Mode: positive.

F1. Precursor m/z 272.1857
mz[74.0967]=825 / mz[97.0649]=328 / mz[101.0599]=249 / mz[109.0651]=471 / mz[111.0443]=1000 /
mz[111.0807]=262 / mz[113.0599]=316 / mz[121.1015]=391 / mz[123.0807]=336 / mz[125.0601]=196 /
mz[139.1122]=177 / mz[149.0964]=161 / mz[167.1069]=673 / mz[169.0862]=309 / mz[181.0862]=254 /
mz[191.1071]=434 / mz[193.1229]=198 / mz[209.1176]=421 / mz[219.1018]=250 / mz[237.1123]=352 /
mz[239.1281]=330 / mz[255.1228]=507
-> Best ion formula, uncertain: C14H26NO4+. It comes off at 2.8 min.
Peaks:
  209.1176 = C12H17O3+ loss of C2H9NO
  193.1229 = C12H17O2+ loss of C2H9NO2
  191.1071 = C12H15O2+ loss of C2H11NO2
  169.0862 = C9H13O3+ loss of C5H13NO
  167.1069 = C10H15O2+ loss of C4H11NO2
  149.0964 = C10H13O+ loss of C4H13NO3
  139.1122 = C9H15O+ loss of C5H11NO3
  125.0601 = C7H9O2+ loss of C7H17NO2
  113.0599 = C6H9O2+ loss of C8H17NO2
  111.0807 = C7H11O+ loss of C7H15NO3
  111.0443 = C6H7O2+ loss of C8H19NO2
  109.0651 = C7H9O+ loss of C7H17NO3
  101.0599 = C5H9O2+ loss of C9H17NO2
  97.0649 = C6H9O+ loss of C8H17NO3

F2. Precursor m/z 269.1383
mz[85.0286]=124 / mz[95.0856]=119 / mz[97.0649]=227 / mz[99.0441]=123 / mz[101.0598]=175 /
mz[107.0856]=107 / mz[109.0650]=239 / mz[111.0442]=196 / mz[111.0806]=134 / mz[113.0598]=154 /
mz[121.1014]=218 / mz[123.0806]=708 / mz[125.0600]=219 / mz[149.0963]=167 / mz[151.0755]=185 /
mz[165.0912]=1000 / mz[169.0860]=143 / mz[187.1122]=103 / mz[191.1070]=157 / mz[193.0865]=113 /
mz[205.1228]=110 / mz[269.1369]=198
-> The ion is C14H21O5+. A better scan would help confirm this. It comes off at 2.9 min.
Peaks:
  269.1369 = C14H21O5+ (precursor)
  205.1228 = C13H17O2+ loss of CH2O2 + H2O
  193.0865 = C11H13O3+ loss of C3H8O2
  191.1070 = C12H15O2+ loss of C2H6O3
  187.1122 = C13H15O+ loss of CH6O4
  169.0860 = C9H13O3+ loss of C5H8O2
  165.0912 = C10H13O2+ loss of C4H8O3
  151.0755 = C9H11O2+ loss of C5H10O3
  149.0963 = C10H13O+ loss of C4H8O4
  125.0600 = C7H9O2+ loss of C7H12O3
  113.0598 = C6H9O2+ loss of C8H12O3
  111.0806 = C7H11O+ loss of C7H10O4
  111.0442 = C6H7O2+ loss of C8H14O3
  109.0650 = C7H9O+ loss of C7H12O4
  107.0856 = C8H11+ loss of C6H10O5
  101.0598 = C5H9O2+ loss of C9H12O3
  99.0441 = C5H7O2+ loss of C9H14O3
  97.0649 = C6H9O+ loss of C8H12O4
  95.0856 = C7H11+ loss of C7H10O5
  85.0286 = C4H5O2+ loss of C10H16O3

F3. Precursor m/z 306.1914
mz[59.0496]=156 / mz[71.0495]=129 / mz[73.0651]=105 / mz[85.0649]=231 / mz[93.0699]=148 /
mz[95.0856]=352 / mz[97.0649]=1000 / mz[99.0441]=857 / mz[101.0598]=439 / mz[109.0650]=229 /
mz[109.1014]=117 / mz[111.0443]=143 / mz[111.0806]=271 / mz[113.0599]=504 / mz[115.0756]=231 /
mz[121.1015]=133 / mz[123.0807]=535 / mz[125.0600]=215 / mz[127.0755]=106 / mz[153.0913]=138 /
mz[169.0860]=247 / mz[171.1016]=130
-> C14H28NO6+; most likely C14H24O6 as [M+NH4]+. No structure assigned. It comes off at 2.9 min.
Peaks:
  171.1016 = C9H15O3+ loss of C5H13NO3
  153.0913 = C9H13O2+ loss of C5H15NO4
  127.0755 = C7H11O2+ loss of C7H17NO4
  125.0600 = C7H9O2+ loss of C7H19NO4
  115.0756 = C6H11O2+ loss of C8H17NO4
  113.0599 = C6H9O2+ loss of C8H19NO4
  111.0806 = C7H11O+ loss of C7H17NO5
  111.0443 = C6H7O2+ loss of C8H21NO4
  109.1014 = C8H13+ loss of C6H15NO6
  109.0650 = C7H9O+ loss of C7H19NO5
  101.0598 = C5H9O2+
  99.0441 = C5H7O2+
  97.0649 = C6H9O+
  95.0856 = C7H11+
  93.0699 = C7H9+
  85.0649 = C5H9O+
  73.0651 = C4H9O+
  71.0495 = C4H7O+
  59.0496 = C3H7O+

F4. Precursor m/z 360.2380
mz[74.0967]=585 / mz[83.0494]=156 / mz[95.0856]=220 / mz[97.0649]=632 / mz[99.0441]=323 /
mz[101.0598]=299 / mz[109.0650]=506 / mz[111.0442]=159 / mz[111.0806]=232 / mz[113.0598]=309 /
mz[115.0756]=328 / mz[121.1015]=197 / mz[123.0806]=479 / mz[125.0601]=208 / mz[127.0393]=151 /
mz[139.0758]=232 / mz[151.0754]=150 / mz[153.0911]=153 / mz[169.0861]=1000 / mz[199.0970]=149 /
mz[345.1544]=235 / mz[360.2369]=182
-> The ion is C18H34NO6+. A better scan would help confirm this. It comes off at 3.0 min.
Peaks:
  360.2369 = C18H34NO6+ (precursor)
  199.0970 = C10H15O4+ loss of C8H19NO2
  169.0861 = C9H13O3+ loss of C9H21NO3
  153.0911 = C9H13O2+
  151.0754 = C9H11O2+
  139.0758 = C8H11O2+
  127.0393 = C6H7O3+
  125.0601 = C7H9O2+
  115.0756 = C6H11O2+
  113.0598 = C6H9O2+
  111.0806 = C7H11O+
  111.0442 = C6H7O2+
  109.0650 = C7H9O+
  101.0598 = C5H9O2+
  99.0441 = C5H7O2+
  97.0649 = C6H9O+
  95.0856 = C7H11+
  83.0494 = C5H7O+

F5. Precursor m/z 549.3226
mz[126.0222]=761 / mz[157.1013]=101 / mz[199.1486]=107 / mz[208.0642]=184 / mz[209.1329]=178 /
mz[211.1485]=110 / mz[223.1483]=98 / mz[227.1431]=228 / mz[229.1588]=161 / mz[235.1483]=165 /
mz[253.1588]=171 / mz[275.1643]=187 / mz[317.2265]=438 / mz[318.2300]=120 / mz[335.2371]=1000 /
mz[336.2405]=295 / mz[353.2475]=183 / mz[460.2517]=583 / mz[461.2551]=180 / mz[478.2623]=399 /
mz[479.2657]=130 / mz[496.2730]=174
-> C26H49N2O8S+; most likely C26H45NO8S as [M+NH4]+. No structure assigned. Class: Steroids and steroid derivatives. A better scan would help confirm this. It comes off at 3.0 min.
Peaks:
  496.2730 = C26H42NO6S+ loss of 2 H2O + NH3
  478.2623 = C26H40NO5S+ loss of H9NO3
  460.2517 = C26H38NO4S+ loss of H11NO4
  317.2265 = C16H33N2O2S+
  275.1643 = C17H23O3+
  229.1588 = C16H21O+
  227.1431 = C16H19O+
  211.1485 = C16H19+
  208.0642 = C7H14NO4S+
  199.1486 = C15H19+
  157.1013 = C12H13+
  126.0222 = C2H8NO3S+

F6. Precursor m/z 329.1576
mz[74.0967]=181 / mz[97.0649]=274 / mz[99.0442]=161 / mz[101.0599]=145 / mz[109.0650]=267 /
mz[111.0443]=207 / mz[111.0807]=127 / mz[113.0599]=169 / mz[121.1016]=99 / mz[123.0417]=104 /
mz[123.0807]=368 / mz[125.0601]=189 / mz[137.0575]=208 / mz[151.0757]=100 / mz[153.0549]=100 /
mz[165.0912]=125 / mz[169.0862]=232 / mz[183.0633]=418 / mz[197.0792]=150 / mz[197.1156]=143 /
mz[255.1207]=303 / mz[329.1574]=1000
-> C14H26NaO7+; most likely C14H26O7 as [M+Na]+. No structure assigned. A better scan would help confirm this. It comes off at 3.0 min.
Peaks:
  329.1574 = C14H26NaO7+ (precursor)
  255.1207 = C11H20NaO5+ loss of C3H6O2
  197.1156 = C9H18NaO3+ loss of C5H8O4
  197.0792 = C8H14NaO4+ loss of C6H12O3
  183.0633 = C7H12NaO4+ loss of C7H14O3
  169.0862 = C9H13O3+ loss of C5H13NaO4
  165.0912 = C10H13O2+ loss of C4H13NaO5
  153.0549 = C8H9O3+ loss of C6H17NaO4
  151.0757 = C9H11O2+ loss of C5H15NaO5
  137.0575 = C6H10NaO2+ loss of C8H16O5
  125.0601 = C7H9O2+
  123.0417 = C5H8NaO2+
  113.0599 = C6H9O2+
  111.0807 = C7H11O+
  111.0443 = C6H7O2+
  109.0650 = C7H9O+
  101.0599 = C5H9O2+
  99.0442 = C5H7O2+
  97.0649 = C6H9O+

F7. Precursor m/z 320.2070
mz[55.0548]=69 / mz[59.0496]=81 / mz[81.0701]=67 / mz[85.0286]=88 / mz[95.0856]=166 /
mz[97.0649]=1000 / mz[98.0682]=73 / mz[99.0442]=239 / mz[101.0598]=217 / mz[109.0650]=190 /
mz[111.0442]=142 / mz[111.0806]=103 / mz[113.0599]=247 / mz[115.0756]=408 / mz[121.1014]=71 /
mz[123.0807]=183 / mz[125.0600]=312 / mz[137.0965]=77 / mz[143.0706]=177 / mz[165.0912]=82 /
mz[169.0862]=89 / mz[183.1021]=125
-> C15H30NO6+; most likely C15H26O6 as [M+NH4]+. No structure assigned. It comes off at 3.1 min.
Peaks:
  169.0862 = C9H13O3+ loss of C6H17NO3
  165.0912 = C10H13O2+ loss of C5H17NO4
  143.0706 = C7H11O3+ loss of C8H19NO3
  125.0600 = C7H9O2+ loss of C8H21NO4
  115.0756 = C6H11O2+
  113.0599 = C6H9O2+
  111.0806 = C7H11O+
  111.0442 = C6H7O2+
  109.0650 = C7H9O+
  101.0598 = C5H9O2+
  99.0442 = C5H7O2+
  97.0649 = C6H9O+
  95.0856 = C7H11+
  85.0286 = C4H5O2+
  81.0701 = C6H9+
  59.0496 = C3H7O+
  55.0548 = C4H7+

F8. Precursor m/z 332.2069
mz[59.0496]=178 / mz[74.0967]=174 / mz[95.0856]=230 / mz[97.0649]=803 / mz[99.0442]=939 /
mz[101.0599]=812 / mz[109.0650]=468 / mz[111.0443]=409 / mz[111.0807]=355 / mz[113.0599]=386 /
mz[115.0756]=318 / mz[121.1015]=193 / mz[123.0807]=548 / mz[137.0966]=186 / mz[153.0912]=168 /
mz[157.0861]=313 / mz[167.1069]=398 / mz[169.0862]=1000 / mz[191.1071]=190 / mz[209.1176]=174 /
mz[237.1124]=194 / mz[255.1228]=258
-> C16H30NO6+; most likely C16H26O6 as [M+NH4]+. No structure assigned. A better scan would help confirm this. It comes off at 3.1 min.
Peaks:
  255.1228 = C13H19O5+ loss of C3H11NO
  237.1124 = C13H17O4+ loss of C3H13NO2
  169.0862 = C9H13O3+ loss of C7H17NO3
  167.1069 = C10H15O2+ loss of C6H15NO4
  157.0861 = C8H13O3+ loss of C8H17NO3
  153.0912 = C9H13O2+ loss of C7H17NO4
  115.0756 = C6H11O2+
  113.0599 = C6H9O2+
  111.0807 = C7H11O+
  111.0443 = C6H7O2+
  109.0650 = C7H9O+
  101.0599 = C5H9O2+
  99.0442 = C5H7O2+
  97.0649 = C6H9O+
  95.0856 = C7H11+
  59.0496 = C3H7O+

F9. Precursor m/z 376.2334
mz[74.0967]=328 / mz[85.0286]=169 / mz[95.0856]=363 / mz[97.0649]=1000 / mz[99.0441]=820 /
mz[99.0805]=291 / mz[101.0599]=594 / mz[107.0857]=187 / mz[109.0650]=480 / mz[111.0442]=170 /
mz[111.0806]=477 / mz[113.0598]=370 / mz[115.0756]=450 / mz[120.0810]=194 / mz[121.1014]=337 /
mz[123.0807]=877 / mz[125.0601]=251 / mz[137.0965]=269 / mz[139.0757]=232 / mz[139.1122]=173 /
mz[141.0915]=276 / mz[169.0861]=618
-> Best ion formula, uncertain: C18H34NO7+. It comes off at 3.2 min.
Peaks:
  169.0861 = C9H13O3+
  141.0915 = C8H13O2+
  139.1122 = C9H15O+
  139.0757 = C8H11O2+
  125.0601 = C7H9O2+
  115.0756 = C6H11O2+
  113.0598 = C6H9O2+
  111.0806 = C7H11O+
  111.0442 = C6H7O2+
  109.0650 = C7H9O+
  107.0857 = C8H11+
  101.0599 = C5H9O2+
  99.0805 = C6H11O+
  99.0441 = C5H7O2+
  97.0649 = C6H9O+
  95.0856 = C7H11+
  85.0286 = C4H5O2+

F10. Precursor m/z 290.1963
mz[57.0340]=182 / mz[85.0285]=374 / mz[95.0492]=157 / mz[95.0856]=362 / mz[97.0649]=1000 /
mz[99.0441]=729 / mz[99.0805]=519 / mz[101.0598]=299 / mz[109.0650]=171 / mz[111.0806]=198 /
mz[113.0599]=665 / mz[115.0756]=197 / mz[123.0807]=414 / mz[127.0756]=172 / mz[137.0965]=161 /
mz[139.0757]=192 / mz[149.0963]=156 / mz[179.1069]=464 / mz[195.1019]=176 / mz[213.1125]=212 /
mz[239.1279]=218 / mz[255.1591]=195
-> C14H28NO5+; most likely C14H24O5 as [M+NH4]+. No structure assigned. It comes off at 3.3 min.
Peaks:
  255.1591 = C14H23O4+ loss of H2O + NH3
  213.1125 = C11H17O4+ loss of C3H11NO
  195.1019 = C11H15O3+ loss of C3H13NO2
  179.1069 = C11H15O2+ loss of C3H13NO3
  149.0963 = C10H13O+ loss of C4H15NO4
  139.0757 = C8H11O2+ loss of C6H17NO3
  127.0756 = C7H11O2+ loss of C7H17NO3
  115.0756 = C6H11O2+ loss of C8H17NO3
  113.0599 = C6H9O2+ loss of C8H19NO3
  111.0806 = C7H11O+ loss of C7H17NO4
  109.0650 = C7H9O+ loss of C7H19NO4
  101.0598 = C5H9O2+ loss of C9H19NO3
  99.0805 = C6H11O+ loss of C8H17NO4
  99.0441 = C5H7O2+ loss of C9H21NO3
  97.0649 = C6H9O+ loss of C8H19NO4
  95.0856 = C7H11+ loss of C7H17NO5
  95.0492 = C6H7O+ loss of C8H21NO4
  85.0285 = C4H5O2+
  57.0340 = C3H5O+

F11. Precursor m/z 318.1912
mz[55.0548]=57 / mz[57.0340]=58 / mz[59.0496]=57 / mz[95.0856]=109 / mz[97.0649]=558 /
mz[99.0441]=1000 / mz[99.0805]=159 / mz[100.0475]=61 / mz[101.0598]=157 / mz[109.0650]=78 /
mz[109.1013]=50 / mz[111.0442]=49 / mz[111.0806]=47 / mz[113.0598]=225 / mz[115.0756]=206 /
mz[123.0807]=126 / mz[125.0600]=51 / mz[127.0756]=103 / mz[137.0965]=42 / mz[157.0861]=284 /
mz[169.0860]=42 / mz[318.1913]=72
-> C15H28NO6+; most likely C15H24O6 as [M+NH4]+. No structure assigned. It comes off at 3.3 min.
Peaks:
  318.1913 = C15H28NO6+ (precursor)
  169.0860 = C9H13O3+ loss of C6H15NO3
  157.0861 = C8H13O3+ loss of C7H15NO3
  127.0756 = C7H11O2+ loss of C8H17NO4
  125.0600 = C7H9O2+ loss of C8H19NO4
  115.0756 = C6H11O2+
  113.0598 = C6H9O2+
  111.0806 = C7H11O+
  111.0442 = C6H7O2+
  109.1013 = C8H13+
  109.0650 = C7H9O+
  101.0598 = C5H9O2+
  99.0805 = C6H11O+
  99.0441 = C5H7O2+
  97.0649 = C6H9O+
  95.0856 = C7H11+
  59.0496 = C3H7O+
  57.0340 = C3H5O+
  55.0548 = C4H7+
Ranked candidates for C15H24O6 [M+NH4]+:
  CC=COC1C(C2COC(C)(C)O2)OC2OC(C)(C)OC21 0.11
  something else 0.89

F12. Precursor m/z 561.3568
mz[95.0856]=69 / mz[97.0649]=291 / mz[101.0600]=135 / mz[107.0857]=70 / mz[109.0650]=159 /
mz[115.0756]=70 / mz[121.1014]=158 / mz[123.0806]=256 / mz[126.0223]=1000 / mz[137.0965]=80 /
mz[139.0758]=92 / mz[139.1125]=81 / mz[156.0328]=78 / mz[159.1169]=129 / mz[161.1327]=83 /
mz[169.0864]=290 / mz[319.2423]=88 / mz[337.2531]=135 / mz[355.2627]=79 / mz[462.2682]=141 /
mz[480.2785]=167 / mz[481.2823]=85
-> C28H53N2O7S+; most likely C28H49NO7S as [M+NH4]+. No structure assigned. Class: Steroids and steroid derivatives. A better scan would help confirm this. It comes off at 3.3 min.
Peaks:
  480.2785 = C26H42NO5S+ loss of C2H11NO2
  462.2682 = C26H40NO4S+ loss of C2H13NO3
  337.2531 = C16H37N2O3S+
  319.2423 = C16H35N2O2S+
  169.0864 = C9H13O3+
  161.1327 = C12H17+
  159.1169 = C12H15+
  156.0328 = C3H10NO4S+
  139.1125 = C9H15O+
  139.0758 = C8H11O2+
  126.0223 = C2H8NO3S+
  115.0756 = C6H11O2+
  109.0650 = C7H9O+
  107.0857 = C8H11+
  101.0600 = C5H9O2+
  97.0649 = C6H9O+
  95.0856 = C7H11+
Ranked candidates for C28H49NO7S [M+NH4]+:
  CCC1C(O)C2C3CCC(C(C)CCC(=O)NCCS(=O)(=O)O)C3(C)CC(O)C2C2(C)CCC(O)CC12 0.16
  CCOC1CC2CC(O)CCC2(C)C2CC(O)C3(C)C(C(C)CCC(=O)NCCS(=O)(=O)O)CCC3C12 (in silico) 0.05
  CCOC1CCC2(C)C(C1)CC(O)C1C2CC(O)C2(C)C(C(C)CCC(=O)NCCS(=O)(=O)O)CCC12 (in silico) 0.04
  something else 0.75

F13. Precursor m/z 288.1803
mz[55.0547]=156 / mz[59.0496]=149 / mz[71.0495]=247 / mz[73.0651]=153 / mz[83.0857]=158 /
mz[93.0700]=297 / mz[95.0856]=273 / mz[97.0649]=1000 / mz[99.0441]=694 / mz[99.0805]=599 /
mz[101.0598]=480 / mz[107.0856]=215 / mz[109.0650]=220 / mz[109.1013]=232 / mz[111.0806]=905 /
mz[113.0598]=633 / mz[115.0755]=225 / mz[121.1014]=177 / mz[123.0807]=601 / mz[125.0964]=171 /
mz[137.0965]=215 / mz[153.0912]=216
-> C14H26NO5+; most likely C14H22O5 as [M+NH4]+. No structure assigned. It comes off at 3.4 min.
Peaks:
  153.0912 = C9H13O2+ loss of C5H13NO3
  125.0964 = C8H13O+ loss of C6H13NO4
  115.0755 = C6H11O2+ loss of C8H15NO3
  113.0598 = C6H9O2+ loss of C8H17NO3
  111.0806 = C7H11O+ loss of C7H15NO4
  109.1013 = C8H13+ loss of C6H13NO5
  109.0650 = C7H9O+ loss of C7H17NO4
  107.0856 = C8H11+ loss of C6H15NO5
  101.0598 = C5H9O2+ loss of C9H17NO3
  99.0805 = C6H11O+ loss of C8H15NO4
  99.0441 = C5H7O2+ loss of C9H19NO3
  97.0649 = C6H9O+ loss of C8H17NO4
  95.0856 = C7H11+ loss of C7H15NO5
  93.0700 = C7H9+ loss of C7H17NO5
  83.0857 = C6H11+
  73.0651 = C4H9O+
  71.0495 = C4H7O+
  59.0496 = C3H7O+
  55.0547 = C4H7+

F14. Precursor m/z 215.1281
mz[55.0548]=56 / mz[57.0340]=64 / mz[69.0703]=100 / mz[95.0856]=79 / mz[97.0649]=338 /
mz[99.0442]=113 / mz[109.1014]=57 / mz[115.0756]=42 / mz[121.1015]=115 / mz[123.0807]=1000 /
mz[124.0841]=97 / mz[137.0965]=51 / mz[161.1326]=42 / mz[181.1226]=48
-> C11H19O4+; most likely C11H18O4 as [M+H]+. No structure assigned. It comes off at 3.4 min.
Peaks:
  115.0756 = C6H11O2+ loss of C5H8O2
  109.1014 = C8H13+ loss of C3H6O4
  99.0442 = C5H7O2+ loss of C6H12O2
  97.0649 = C6H9O+ loss of C5H10O3
  95.0856 = C7H11+ loss of C4H8O4
  69.0703 = C5H9+ loss of C6H10O4
  57.0340 = C3H5O+ loss of C8H14O3
  55.0548 = C4H7+ loss of C7H12O4

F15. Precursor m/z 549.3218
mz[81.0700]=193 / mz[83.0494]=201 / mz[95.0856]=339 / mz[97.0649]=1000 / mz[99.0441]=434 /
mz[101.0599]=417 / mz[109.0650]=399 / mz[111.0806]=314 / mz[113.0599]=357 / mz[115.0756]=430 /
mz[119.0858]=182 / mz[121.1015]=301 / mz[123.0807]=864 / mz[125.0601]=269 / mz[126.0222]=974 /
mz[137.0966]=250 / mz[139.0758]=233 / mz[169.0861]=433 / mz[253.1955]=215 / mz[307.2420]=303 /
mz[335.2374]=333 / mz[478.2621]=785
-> Best ion formula, uncertain: C26H49N2O8S+. Class: Steroids and steroid derivatives. A better scan would help confirm this. It comes off at 3.5 min.
Peaks:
  478.2621 = C26H40NO5S+ loss of H9NO3
  253.1955 = C19H25+
  169.0861 = C9H13O3+
  139.0758 = C8H11O2+
  126.0222 = C2H8NO3S+
  125.0601 = C7H9O2+
  119.0858 = C9H11+
  115.0756 = C6H11O2+
  113.0599 = C6H9O2+
  111.0806 = C7H11O+
  109.0650 = C7H9O+
  101.0599 = C5H9O2+
  99.0441 = C5H7O2+
  97.0649 = C6H9O+
  95.0856 = C7H11+
  83.0494 = C5H7O+
  81.0700 = C6H9+

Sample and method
Organism or sample type: Mus musculus
Mass spectrometer: Q Exactive
Study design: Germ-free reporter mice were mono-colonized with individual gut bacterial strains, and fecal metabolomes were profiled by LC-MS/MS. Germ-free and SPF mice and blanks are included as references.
Material: feces
Treatment: mono-colonized with Bacteroides dorei
Study: Mono-Colonized GF Reporter Mice
Tags: Germ-free, Mouse
Repository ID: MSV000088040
